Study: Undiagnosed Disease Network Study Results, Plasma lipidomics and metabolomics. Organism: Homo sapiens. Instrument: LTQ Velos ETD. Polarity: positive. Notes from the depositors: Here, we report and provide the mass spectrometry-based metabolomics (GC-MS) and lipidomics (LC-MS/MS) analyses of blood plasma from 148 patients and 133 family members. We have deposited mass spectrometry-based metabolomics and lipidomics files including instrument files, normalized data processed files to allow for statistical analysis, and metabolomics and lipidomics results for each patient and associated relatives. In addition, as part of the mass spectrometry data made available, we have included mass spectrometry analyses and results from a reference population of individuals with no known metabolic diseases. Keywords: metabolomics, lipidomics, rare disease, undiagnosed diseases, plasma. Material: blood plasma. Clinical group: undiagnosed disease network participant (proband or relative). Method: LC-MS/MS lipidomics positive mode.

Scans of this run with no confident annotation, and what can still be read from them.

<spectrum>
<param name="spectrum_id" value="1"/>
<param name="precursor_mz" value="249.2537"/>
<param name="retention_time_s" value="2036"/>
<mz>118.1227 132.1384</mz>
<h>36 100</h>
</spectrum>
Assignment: By mass alone: 132.1384 C7H18NO+, 118.1227 C6H16NO+. Formula: undetermined. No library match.

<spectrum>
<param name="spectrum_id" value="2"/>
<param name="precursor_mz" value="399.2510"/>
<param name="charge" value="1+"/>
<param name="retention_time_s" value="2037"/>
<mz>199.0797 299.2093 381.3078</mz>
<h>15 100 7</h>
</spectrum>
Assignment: The ion is C18H40O7P+. A better scan would help confirm this.

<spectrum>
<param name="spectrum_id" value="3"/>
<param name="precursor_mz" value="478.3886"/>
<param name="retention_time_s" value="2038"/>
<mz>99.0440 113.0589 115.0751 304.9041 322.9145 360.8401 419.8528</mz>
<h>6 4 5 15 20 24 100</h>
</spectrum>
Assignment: Ion formula probably C29H52NO4+. A better scan would help confirm this. Some main peaks are unassigned, so the spectrum may be mixed.
